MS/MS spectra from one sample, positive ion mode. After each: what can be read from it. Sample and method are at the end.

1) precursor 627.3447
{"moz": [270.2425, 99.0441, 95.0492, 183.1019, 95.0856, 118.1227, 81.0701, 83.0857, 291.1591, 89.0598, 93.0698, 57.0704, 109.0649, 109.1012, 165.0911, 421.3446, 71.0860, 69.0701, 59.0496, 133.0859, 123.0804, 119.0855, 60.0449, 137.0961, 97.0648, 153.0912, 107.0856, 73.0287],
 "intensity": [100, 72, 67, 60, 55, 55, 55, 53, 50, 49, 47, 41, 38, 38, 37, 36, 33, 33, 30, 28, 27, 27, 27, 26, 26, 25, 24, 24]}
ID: Ion C36H52O7P+, likely [M+H]+ of C36H51O7P; structure open. This scan alone may not settle the call. RT 5.6 min.
Peak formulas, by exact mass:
  291.1591 C17H23O4+
  183.1019 C10H15O3+
  165.0911 C10H13O2+
  153.0912 C9H13O2+
  137.0961 C9H13O+
  123.0804 C8H11O+
  119.0855 C9H11+
  109.1012 C8H13+
  109.0649 C7H9O+
  107.0856 C8H11+
  99.0441 C5H7O2+
  97.0648 C6H9O+
  95.0856 C7H11+
  95.0492 C6H7O+
  93.0698 C7H9+
  83.0857 C6H11+
  81.0701 C6H9+
  73.0287 C3H5O2+
  71.0860 C5H11+
  69.0701 C5H9+
  59.0496 C3H7O+
  57.0704 C4H9+

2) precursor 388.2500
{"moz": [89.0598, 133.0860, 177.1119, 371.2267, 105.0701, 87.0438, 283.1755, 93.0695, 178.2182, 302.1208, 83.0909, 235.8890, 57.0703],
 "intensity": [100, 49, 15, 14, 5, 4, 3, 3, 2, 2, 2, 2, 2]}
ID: Candidate ion formulas, none certain: C20H38NO4S+ 0.51. Under C20H38NO4S+: peaks explained: 371.2267 C20H35O4S+, 105.0701 C8H9+. RT 5.8 min.

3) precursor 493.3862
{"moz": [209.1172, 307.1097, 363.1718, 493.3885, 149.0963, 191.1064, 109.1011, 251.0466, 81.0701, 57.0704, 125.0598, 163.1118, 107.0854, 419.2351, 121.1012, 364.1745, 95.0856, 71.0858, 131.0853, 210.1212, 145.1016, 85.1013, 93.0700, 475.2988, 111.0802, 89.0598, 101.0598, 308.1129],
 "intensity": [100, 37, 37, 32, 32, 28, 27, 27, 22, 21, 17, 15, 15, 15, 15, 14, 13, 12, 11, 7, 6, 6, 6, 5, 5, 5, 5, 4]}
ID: Small ions: 145.1016 C11H13+, 131.0853 C10H11+, 121.1012 C9H13+, 109.1011 C8H13+, 107.0854 C8H11+, 95.0856 C7H11+, 93.0700 C7H9+, 85.1013 C6H13+, 81.0701 C6H9+, 71.0858 C5H11+, 57.0704 C4H9+. RT 5.8 min.

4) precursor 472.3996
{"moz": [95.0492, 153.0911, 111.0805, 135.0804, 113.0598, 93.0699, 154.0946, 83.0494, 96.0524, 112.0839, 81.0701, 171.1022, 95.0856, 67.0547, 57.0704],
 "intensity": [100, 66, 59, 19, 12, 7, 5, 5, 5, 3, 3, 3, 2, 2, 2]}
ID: Ion C27H54NO5+, likely [M+NH4]+ of C27H50O5; structure open. This scan alone may not settle the call. RT 5.7 min.
Peak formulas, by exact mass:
  153.0911 C9H13O2+
  135.0804 C9H11O+
  113.0598 C6H9O2+
  111.0805 C7H11O+
  95.0492 C6H7O+
  93.0699 C7H9+
  83.0494 C5H7O+

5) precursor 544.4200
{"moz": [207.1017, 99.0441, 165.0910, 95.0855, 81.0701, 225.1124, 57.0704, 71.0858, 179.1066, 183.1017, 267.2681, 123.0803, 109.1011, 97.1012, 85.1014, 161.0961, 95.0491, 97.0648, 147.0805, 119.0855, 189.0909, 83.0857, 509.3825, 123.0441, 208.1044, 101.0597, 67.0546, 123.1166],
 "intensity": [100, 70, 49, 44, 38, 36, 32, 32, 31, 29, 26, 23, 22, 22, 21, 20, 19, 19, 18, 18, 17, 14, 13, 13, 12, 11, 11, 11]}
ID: Ion C30H58NO7+, likely [M+NH4]+ of C30H54O7; structure open. RT 5.7 min.
Peak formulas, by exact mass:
  509.3825 C30H53O6+
  267.2681 C18H35O+
  225.1124 C12H17O4+
  207.1017 C12H15O3+
  189.0909 C12H13O2+
  183.1017 C10H15O3+
  179.1066 C11H15O2+
  165.0910 C10H13O2+
  161.0961 C11H13O+
  147.0805 C10H11O+
  123.1166 C9H15+
  123.0803 C8H11O+
  123.0441 C7H7O2+
  119.0855 C9H11+
  109.1011 C8H13+
  101.0597 C5H9O2+
  99.0441 C5H7O2+
  97.1012 C7H13+
  97.0648 C6H9O+
  95.0855 C7H11+
  95.0491 C6H7O+
  85.1014 C6H13+
  83.0857 C6H11+
  81.0701 C6H9+
  71.0858 C5H11+
  67.0546 C5H7+
  57.0704 C4H9+

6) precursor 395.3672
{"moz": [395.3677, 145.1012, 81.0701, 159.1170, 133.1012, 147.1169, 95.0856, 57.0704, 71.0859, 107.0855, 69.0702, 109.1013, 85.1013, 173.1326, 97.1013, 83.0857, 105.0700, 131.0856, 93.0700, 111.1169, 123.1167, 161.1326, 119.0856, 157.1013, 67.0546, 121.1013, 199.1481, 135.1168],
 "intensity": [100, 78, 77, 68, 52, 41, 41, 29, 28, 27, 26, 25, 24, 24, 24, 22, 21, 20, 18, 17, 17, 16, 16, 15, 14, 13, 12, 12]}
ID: Ion C29H47+, likely [M+H-2H2O]+ of C29H50O2; structure open. Class: Steroids and steroid derivatives. RT 5.8 min.
Peak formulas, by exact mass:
  395.3677 C29H47+ (precursor)
  199.1481 C15H19+
  173.1326 C13H17+
  161.1326 C12H17+
  159.1170 C12H15+
  157.1013 C12H13+
  147.1169 C11H15+
  145.1012 C11H13+
  135.1168 C10H15+
  133.1012 C10H13+
  131.0856 C10H11+
  123.1167 C9H15+
  121.1013 C9H13+
  119.0856 C9H11+
  111.1169 C8H15+
  109.1013 C8H13+
  107.0855 C8H11+
  105.0700 C8H9+
  97.1013 C7H13+
  95.0856 C7H11+
  93.0700 C7H9+
  85.1013 C6H13+
  83.0857 C6H11+
  81.0701 C6H9+
  71.0859 C5H11+
  69.0702 C5H9+
  67.0546 C5H7+
  57.0704 C4H9+

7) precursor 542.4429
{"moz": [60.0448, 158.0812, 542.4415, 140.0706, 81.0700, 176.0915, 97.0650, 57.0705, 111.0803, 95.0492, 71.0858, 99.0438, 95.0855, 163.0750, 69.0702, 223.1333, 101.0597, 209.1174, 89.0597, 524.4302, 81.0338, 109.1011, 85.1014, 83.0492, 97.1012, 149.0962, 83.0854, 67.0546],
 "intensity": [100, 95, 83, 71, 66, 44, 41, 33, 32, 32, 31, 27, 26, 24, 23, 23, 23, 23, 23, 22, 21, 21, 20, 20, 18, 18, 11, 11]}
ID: Best ion formula, uncertain: C31H60NO6+. This scan alone may not settle the call. RT 5.8 min.
Peak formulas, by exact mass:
  542.4415 C31H60NO6+ (precursor)
  524.4302 C31H58NO5+
  223.1333 C13H19O3+
  209.1174 C12H17O3+
  176.0915 C7H14NO4+
  163.0750 C10H11O2+
  158.0812 C7H12NO3+
  149.0962 C10H13O+
  111.0803 C7H11O+
  109.1011 C8H13+
  101.0597 C5H9O2+
  99.0438 C5H7O2+
  97.1012 C7H13+
  97.0650 C6H9O+
  95.0855 C7H11+
  95.0492 C6H7O+
  85.1014 C6H13+
  83.0854 C6H11+
  83.0492 C5H7O+
  81.0700 C6H9+
  81.0338 C5H5O+
  71.0858 C5H11+
  69.0702 C5H9+
  67.0546 C5H7+
  57.0705 C4H9+

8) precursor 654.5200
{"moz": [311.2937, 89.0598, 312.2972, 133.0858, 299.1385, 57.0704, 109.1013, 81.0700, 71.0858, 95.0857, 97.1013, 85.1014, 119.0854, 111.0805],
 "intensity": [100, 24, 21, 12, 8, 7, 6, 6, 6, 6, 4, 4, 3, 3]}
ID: [M+NH4]+ of C34H68O10; probably CCCCCCCCCCCCCCCCCC(=O)OCCOCCOCCOCCOCCOCCOCCOCCO or a near isomer. RT 5.6 min.
Peak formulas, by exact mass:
  311.2937 C20H39O2+
  109.1013 C8H13+
  97.1013 C7H13+
  95.0857 C7H11+
  81.0700 C6H9+
  71.0858 C5H11+
  57.0704 C4H9+
Candidates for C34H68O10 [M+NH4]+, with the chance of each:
  CCCCCCCCCCCCCCCCCC(=O)OCCOCCOCCOCCOCCOCCOCCOCCO (70%)
  not listed (30%)

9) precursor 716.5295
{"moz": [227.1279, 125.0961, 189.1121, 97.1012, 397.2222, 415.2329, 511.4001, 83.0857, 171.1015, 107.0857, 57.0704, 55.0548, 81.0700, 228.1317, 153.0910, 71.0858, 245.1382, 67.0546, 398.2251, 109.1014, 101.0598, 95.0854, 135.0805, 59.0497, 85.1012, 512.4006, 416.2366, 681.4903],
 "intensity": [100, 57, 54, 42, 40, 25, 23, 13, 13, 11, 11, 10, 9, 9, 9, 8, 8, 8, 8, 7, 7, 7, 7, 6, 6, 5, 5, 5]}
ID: Best ion formula, uncertain: C39H74NO10+. RT 5.8 min.
Peak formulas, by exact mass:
  681.4903 C39H69O9+
  511.4001 C30H55O6+
  415.2329 C21H35O8+
  245.1382 C12H21O5+
  227.1279 C12H19O4+
  189.1121 C9H17O4+
  171.1015 C9H15O3+
  153.0910 C9H13O2+
  135.0805 C9H11O+
  125.0961 C8H13O+
  109.1014 C8H13+
  107.0857 C8H11+
  101.0598 C5H9O2+
  97.1012 C7H13+
  95.0854 C7H11+
  85.1012 C6H13+
  83.0857 C6H11+
  81.0700 C6H9+
  71.0858 C5H11+
  67.0546 C5H7+
  59.0497 C3H7O+
  57.0704 C4H9+
  55.0548 C4H7+

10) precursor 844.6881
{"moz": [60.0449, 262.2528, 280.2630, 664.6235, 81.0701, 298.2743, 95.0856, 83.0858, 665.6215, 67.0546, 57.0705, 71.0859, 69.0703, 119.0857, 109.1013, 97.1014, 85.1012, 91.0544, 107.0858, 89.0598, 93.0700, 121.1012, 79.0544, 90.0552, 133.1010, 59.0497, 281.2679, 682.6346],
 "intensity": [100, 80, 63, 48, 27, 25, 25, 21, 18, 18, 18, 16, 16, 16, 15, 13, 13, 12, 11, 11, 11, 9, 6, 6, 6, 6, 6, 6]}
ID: Tentatively the lipid HexCer 42:1;O4 (C48H93NO10, [M+H]+). RT 5.7 min.
Peak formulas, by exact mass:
  682.6346 C42H84NO5+
  665.6215 C46H81O2+
  664.6235 C42H82NO4+
  298.2743 C18H36NO2+
  280.2630 C18H34NO+
  262.2528 C18H32N+
  133.1010 C10H13+
  121.1012 C9H13+
  119.0857 C9H11+
  109.1013 C8H13+
  107.0858 C8H11+
  97.1014 C7H13+
  95.0856 C7H11+
  93.0700 C7H9+
  91.0544 C7H7+
  90.0552 C3H8NO2+
  85.1012 C6H13+
  83.0858 C6H11+
  81.0701 C6H9+
  79.0544 C6H7+
  71.0859 C5H11+
  69.0703 C5H9+
  67.0546 C5H7+
  60.0449 C2H6NO+
  59.0497 C3H7O+
  57.0705 C4H9+

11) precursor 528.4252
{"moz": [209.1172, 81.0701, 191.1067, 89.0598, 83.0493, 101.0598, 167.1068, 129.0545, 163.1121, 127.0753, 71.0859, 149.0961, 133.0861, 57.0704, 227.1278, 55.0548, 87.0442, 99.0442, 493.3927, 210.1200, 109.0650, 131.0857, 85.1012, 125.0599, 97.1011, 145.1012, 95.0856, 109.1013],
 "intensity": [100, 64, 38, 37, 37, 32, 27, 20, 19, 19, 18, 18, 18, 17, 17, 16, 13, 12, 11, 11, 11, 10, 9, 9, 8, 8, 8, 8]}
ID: Ion C30H58NO6+, likely [M+NH4]+ of C30H54O6; structure open. RT 5.7 min.
Peak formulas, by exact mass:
  227.1278 C12H19O4+
  209.1172 C12H17O3+
  191.1067 C12H15O2+
  167.1068 C10H15O2+
  163.1121 C11H15O+
  149.0961 C10H13O+
  145.1012 C11H13+
  131.0857 C10H11+
  129.0545 C6H9O3+
  127.0753 C7H11O2+
  125.0599 C7H9O2+
  109.1013 C8H13+
  109.0650 C7H9O+
  101.0598 C5H9O2+
  99.0442 C5H7O2+
  97.1011 C7H13+
  95.0856 C7H11+
  87.0442 C4H7O2+
  85.1012 C6H13+
  83.0493 C5H7O+
  81.0701 C6H9+
  71.0859 C5H11+
  57.0704 C4H9+
  55.0548 C4H7+

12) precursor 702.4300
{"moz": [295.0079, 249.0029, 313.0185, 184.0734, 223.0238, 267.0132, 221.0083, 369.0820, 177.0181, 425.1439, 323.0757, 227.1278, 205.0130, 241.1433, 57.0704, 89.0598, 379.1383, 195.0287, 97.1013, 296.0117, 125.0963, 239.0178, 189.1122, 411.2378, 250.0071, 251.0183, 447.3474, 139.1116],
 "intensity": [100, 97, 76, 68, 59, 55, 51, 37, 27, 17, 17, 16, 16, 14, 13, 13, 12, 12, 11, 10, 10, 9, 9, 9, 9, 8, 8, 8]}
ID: Candidate ion formulas, none certain: C36H65NO10P+ 0.08. Small ions: 97.1013 C7H13+, 89.0598 C4H9O2+, 57.0704 C4H9+. RT 5.6 min.

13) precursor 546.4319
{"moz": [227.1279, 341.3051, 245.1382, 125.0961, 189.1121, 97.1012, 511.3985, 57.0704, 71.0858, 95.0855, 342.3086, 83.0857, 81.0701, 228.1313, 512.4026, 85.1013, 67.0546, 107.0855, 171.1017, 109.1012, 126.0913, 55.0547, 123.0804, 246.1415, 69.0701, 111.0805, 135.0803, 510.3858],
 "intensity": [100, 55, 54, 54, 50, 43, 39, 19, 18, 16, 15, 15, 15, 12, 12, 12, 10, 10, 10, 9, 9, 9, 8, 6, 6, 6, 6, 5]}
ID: Best ion formula, uncertain: C30H60NO7+. This scan alone may not settle the call. RT 5.6 min.
Peak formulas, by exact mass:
  511.3985 C30H55O6+
  341.3051 C21H41O3+
  245.1382 C12H21O5+
  227.1279 C12H19O4+
  189.1121 C9H17O4+
  171.1017 C9H15O3+
  135.0803 C9H11O+
  125.0961 C8H13O+
  123.0804 C8H11O+
  111.0805 C7H11O+
  109.1012 C8H13+
  107.0855 C8H11+
  97.1012 C7H13+
  95.0855 C7H11+
  85.1013 C6H13+
  83.0857 C6H11+
  81.0701 C6H9+
  71.0858 C5H11+
  69.0701 C5H9+
  67.0546 C5H7+
  57.0704 C4H9+
  55.0547 C4H7+

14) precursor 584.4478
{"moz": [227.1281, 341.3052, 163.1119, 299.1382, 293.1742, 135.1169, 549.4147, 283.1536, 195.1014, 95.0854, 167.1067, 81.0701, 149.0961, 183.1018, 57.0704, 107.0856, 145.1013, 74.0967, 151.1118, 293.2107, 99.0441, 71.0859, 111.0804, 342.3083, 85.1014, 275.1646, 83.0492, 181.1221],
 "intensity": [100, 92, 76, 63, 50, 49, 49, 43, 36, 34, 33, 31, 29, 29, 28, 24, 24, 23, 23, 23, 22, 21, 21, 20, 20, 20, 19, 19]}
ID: Best ion formula, uncertain: C33H62NO7+. This scan alone may not settle the call. RT 5.7 min.
Peak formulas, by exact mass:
  549.4147 C33H57O6+
  341.3052 C21H41O3+
  299.1382 C14H21NO6+•
  293.2107 C18H29O3+
  293.1742 C17H25O4+
  283.1536 C15H23O5+
  275.1646 C17H23O3+
  227.1281 C12H19O4+
  195.1014 C11H15O3+
  183.1018 C10H15O3+
  181.1221 C11H17O2+
  167.1067 C10H15O2+
  163.1119 C11H15O+
  151.1118 C10H15O+
  149.0961 C10H13O+
  145.1013 C11H13+
  135.1169 C10H15+
  111.0804 C7H11O+
  107.0856 C8H11+
  99.0441 C5H7O2+
  95.0854 C7H11+
  85.1014 C6H13+
  83.0492 C5H7O+
  81.0701 C6H9+
  71.0859 C5H11+
  57.0704 C4H9+

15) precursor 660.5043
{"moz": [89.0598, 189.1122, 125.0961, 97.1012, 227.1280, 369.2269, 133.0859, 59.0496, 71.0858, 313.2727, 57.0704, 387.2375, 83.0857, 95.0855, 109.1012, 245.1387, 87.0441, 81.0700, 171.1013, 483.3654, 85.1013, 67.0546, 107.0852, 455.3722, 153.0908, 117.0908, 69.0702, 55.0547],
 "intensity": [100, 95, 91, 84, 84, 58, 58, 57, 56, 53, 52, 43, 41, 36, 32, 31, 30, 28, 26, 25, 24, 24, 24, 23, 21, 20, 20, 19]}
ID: Best ion formula, uncertain: C36H70NO9+. RT 5.6 min.
Peak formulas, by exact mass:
  483.3654 C28H51O6+
  455.3722 C27H51O5+
  387.2375 C20H35O7+
  313.2727 C19H37O3+
  245.1387 C12H21O5+
  227.1280 C12H19O4+
  189.1122 C9H17O4+
  171.1013 C9H15O3+
  153.0908 C9H13O2+
  125.0961 C8H13O+
  117.0908 C6H13O2+
  109.1012 C8H13+
  107.0852 C8H11+
  97.1012 C7H13+
  95.0855 C7H11+
  87.0441 C4H7O2+
  85.1013 C6H13+
  83.0857 C6H11+
  81.0700 C6H9+
  71.0858 C5H11+
  69.0702 C5H9+
  67.0546 C5H7+
  59.0496 C3H7O+
  57.0704 C4H9+
  55.0547 C4H7+

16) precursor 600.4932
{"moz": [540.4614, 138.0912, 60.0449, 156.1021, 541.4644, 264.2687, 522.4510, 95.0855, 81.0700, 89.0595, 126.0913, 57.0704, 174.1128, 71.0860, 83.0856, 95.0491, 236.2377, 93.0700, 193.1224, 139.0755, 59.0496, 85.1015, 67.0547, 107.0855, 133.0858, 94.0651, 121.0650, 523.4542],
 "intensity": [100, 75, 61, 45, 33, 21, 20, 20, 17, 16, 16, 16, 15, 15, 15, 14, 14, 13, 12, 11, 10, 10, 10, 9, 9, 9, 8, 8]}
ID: Small ions: 107.0855 C8H11+, 95.0855 C7H11+, 94.0651 C6H8N+, 93.0700 C7H9+, 89.0595 C4H9O2+, 85.1015 C6H13+, 83.0856 C6H11+, 81.0700 C6H9+, 71.0860 C5H11+, 67.0547 C5H7+, 60.0449 C2H6NO+, 59.0496 C3H7O+, 57.0704 C4H9+. RT 5.7 min.

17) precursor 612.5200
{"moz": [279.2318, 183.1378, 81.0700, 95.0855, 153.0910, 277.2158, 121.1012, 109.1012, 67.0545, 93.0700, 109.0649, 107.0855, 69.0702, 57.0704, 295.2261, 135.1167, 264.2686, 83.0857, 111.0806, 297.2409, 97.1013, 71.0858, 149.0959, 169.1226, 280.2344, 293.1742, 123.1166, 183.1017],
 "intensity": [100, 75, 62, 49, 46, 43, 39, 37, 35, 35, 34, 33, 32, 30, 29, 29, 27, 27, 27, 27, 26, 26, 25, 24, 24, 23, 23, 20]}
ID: Best ion formula, uncertain: C36H70NO6+. RT 5.7 min.
Peak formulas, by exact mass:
  297.2409 C18H33O3+
  295.2261 C18H31O3+
  293.1742 C17H25O4+
  279.2318 C18H31O2+
  277.2158 C18H29O2+
  264.2686 C18H34N+
  183.1378 C11H19O2+
  183.1017 C10H15O3+
  169.1226 C10H17O2+
  153.0910 C9H13O2+
  149.0959 C10H13O+
  135.1167 C10H15+
  123.1166 C9H15+
  121.1012 C9H13+
  111.0806 C7H11O+
  109.1012 C8H13+
  109.0649 C7H9O+
  107.0855 C8H11+
  97.1013 C7H13+
  95.0855 C7H11+
  93.0700 C7H9+
  83.0857 C6H11+
  81.0700 C6H9+
  71.0858 C5H11+
  69.0702 C5H9+
  67.0545 C5H7+
  57.0704 C4H9+

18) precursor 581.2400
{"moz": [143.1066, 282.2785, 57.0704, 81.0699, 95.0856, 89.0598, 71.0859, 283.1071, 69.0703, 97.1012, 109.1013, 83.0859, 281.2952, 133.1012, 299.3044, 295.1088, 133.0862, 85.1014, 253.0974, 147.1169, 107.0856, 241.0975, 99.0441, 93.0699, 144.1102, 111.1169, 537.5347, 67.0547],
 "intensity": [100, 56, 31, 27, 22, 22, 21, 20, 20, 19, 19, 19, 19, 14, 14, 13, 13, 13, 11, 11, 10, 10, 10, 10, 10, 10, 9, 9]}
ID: Small ions: 147.1169 C11H15+, 133.1012 C10H13+, 111.1169 C8H15+, 109.1013 C8H13+, 107.0856 C8H11+, 97.1012 C7H13+, 95.0856 C7H11+, 93.0699 C7H9+, 89.0598 C4H9O2+, 85.1014 C6H13+, 83.0859 C6H11+, 81.0699 C6H9+, 71.0859 C5H11+, 69.0703 C5H9+, 67.0547 C5H7+, 57.0704 C4H9+. RT 5.6 min.

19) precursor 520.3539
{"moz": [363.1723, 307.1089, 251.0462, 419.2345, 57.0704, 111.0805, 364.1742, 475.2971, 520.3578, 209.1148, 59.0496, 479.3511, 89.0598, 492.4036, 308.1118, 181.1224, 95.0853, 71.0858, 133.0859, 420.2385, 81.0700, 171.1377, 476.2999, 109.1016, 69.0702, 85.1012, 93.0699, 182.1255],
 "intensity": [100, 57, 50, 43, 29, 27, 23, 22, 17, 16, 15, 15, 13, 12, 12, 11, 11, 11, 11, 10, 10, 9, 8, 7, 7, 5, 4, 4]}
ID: Tentatively bis(2,4-ditert-butylphenyl) ethyl phosphate, CCOP(=O)(Oc1ccc(C(C)(C)C)cc1C(C)(C)C)Oc1ccc(C(C)(C)C)cc1C(C)(C)C (C30H47O4P, [M+NH4]+). RT 5.6 min.
Peak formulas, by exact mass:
  520.3578 C30H51NO4P+ (precursor)
  479.3511 C28H50NO3P+•
  475.2971 C28H44O4P+
  419.2345 C24H36O4P+
  363.1723 C20H28O4P+
  307.1089 C16H20O4P+
  251.0462 C12H12O4P+
  111.0805 C7H11O+
  109.1016 C8H13+
  95.0853 C7H11+
  85.1012 C6H13+
  81.0700 C6H9+
  71.0858 C5H11+
  69.0702 C5H9+
  59.0496 C3H7O+
  57.0704 C4H9+
Candidates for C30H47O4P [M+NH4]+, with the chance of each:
  bis(2,4-ditert-butylphenyl) ethyl phosphate, CCOP(=O)(Oc1ccc(C(C)(C)C)cc1C(C)(C)C)Oc1ccc(C(C)(C)C)cc1C(C)(C)C (61%)
  not listed (39%)

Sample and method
Organism or sample type: Homo sapiens
Mass spectrometer: Q Exactive
Sample: extract: ethanol-water (9:1); method: C18 reverse phase, positive ESI, Q Exactive; material: feces; time: day 4
